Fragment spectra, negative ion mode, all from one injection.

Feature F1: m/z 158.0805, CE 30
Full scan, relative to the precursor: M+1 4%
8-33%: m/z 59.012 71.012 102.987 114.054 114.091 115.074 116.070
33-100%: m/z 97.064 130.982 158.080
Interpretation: Losses from the precursor: C2H2O to 116.070, HNCO to 115.074, CO2 to 114.091. No formula scored well. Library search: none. tR 7.6 min.

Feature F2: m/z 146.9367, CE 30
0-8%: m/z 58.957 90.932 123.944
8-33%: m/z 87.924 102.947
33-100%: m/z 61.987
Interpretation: Reads as inorganic or metal-containing ion. (p = 0.80) The spectrum may be mixed. tR 7.5 min.

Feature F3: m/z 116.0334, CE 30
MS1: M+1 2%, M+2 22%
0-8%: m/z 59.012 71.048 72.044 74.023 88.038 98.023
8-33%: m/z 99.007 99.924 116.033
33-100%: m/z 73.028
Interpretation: Losses from the precursor: NH3 to 99.007, HNCO to 73.028. No formula scored well. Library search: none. tR 7.5 min.

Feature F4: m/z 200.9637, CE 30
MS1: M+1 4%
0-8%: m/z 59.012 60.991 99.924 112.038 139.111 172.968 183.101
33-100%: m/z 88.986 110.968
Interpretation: Reads as inorganic or metal-containing ion. (p = 0.80). tR 7.4 min.

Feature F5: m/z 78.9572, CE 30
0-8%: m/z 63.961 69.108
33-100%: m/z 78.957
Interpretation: Reads as inorganic or metal-containing ion. A better scan would help confirm this. (p = 0.78). tR 7.5 min.

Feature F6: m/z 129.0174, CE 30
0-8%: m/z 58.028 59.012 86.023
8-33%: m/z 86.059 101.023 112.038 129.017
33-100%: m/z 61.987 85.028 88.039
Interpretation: Losses from the precursor: CO2 to 85.028. No formula scored well. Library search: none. The spectrum may be mixed. tR 7.4 min.

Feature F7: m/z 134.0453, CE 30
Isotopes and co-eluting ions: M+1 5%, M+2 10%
0-8%: m/z 108.038
8-33%: m/z 92.024 107.034 [C3H7O4- (loss of HCN)]
33-100%: m/z 134.045 [C4H8NO4- precursor]
Interpretation: The ion is C4H8NO4-. A better scan would help confirm this. (p = 0.91). tR 7.4 min.

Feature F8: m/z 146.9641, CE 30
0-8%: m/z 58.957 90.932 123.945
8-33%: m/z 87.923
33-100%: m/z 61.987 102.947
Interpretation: Reads as inorganic or metal-containing ion. (p = 0.80) The spectrum may be mixed. tR 7.4 min.

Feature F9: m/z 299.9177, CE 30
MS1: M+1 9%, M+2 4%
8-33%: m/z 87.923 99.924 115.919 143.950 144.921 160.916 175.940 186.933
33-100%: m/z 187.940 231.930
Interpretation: Reads as inorganic or metal-containing ion. (p = 0.80). tR 7.4 min.

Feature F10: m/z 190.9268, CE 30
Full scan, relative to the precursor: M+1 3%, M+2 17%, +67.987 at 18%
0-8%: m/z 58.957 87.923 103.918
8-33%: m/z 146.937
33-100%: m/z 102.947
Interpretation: Reads as inorganic or metal-containing ion. (p = 0.80). tR 7.5 min.

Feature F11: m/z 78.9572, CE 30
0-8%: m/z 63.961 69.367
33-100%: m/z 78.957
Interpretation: Reads as inorganic or metal-containing ion. A better scan would help confirm this. (p = 0.78). tR 7.6 min.

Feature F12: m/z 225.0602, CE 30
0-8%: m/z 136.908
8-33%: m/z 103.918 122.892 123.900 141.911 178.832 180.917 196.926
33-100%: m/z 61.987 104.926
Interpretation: Reads as inorganic or metal-containing ion. (p = 0.80) The spectrum may be mixed. tR 7.6 min.

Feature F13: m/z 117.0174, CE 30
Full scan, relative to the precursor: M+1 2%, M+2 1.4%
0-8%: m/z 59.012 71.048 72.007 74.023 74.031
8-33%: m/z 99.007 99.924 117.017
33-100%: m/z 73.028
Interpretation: Reads as inorganic or metal-containing ion. A better scan would help confirm this. (p = 0.78). tR 7.5 min.

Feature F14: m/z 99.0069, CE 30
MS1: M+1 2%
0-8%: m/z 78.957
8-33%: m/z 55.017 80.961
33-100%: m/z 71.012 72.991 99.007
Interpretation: Losses from the precursor: CO to 71.012, CO2 to 55.017. No formula scored well. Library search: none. tR 7.5 min.

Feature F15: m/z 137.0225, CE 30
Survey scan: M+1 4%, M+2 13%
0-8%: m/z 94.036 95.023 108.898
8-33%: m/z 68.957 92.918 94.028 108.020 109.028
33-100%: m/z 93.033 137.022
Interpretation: Losses from the precursor: CO to 109.028, CO2 to 93.033. No formula scored well. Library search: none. tR 7.4 min.

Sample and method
Organism or sample type: Homo sapiens
Study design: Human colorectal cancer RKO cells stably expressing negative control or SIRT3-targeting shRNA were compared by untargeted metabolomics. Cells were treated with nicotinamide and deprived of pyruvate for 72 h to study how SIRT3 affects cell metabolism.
Run details: method: negative mode, HSS T3 reversed phase; strain: RKO; material: colorectal cancer cells; genotype: SIRT3 knockdown (shSIRT3); treatment: nicotinamide 10 mM for 6 h, then pyruvate deprivation; time: 72 h pyruvate deprivation
Data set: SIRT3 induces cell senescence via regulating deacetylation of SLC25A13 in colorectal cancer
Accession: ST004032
